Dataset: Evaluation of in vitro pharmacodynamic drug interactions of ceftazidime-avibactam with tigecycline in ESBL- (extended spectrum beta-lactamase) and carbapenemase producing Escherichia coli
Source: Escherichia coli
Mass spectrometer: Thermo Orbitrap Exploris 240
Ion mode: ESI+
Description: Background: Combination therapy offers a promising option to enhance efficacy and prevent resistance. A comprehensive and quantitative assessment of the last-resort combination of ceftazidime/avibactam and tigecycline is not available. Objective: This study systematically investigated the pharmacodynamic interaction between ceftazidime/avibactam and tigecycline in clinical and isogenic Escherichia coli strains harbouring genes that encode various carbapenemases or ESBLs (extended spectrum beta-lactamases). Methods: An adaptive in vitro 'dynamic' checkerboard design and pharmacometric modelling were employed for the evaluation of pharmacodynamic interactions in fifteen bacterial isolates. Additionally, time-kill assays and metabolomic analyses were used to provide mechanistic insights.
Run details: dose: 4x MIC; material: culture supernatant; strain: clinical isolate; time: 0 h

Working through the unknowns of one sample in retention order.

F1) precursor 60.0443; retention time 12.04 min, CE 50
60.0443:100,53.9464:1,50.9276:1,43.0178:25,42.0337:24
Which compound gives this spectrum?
Ion formula C2H6NO+; adduct and structure open. Class: Carboximidic acids and derivatives. May be an in-source fragment.
Peaks: 42.0337 = C2H4N+ loss of H2O; 43.0178 = C2H3O+ loss of NH3; 60.0443 = precursor

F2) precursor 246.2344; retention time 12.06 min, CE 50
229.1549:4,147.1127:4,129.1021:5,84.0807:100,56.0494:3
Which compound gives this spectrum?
No annotation. The spectrum may be mixed.

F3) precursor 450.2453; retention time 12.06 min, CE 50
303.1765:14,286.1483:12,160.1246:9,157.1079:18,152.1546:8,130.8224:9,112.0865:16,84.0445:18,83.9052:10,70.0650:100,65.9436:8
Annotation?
[M+H]+ of C20H31N7O5; a weak lead is Arg-Gln-Phe, NC(=O)CCC(NC(=O)C(N)CCCN=C(N)N)C(=O)NC(Cc1ccccc1)C(=O)O or something close to it. Class: Polypeptides.
Peaks: 70.0650 = C4H8N+; 84.0445 = C4H6NO+; 112.0865 = C5H10N3+; 157.1079 = C6H13N4O+; 303.1765 = C11H23N6O4+
Structure candidates for C20H31N7O5 [M+H]+, most likely first: Arg-Gln-Phe, NC(=O)CCC(NC(=O)C(N)CCCN=C(N)N)C(=O)NC(Cc1ccccc1)C(=O)O: 66%; not listed: 34%
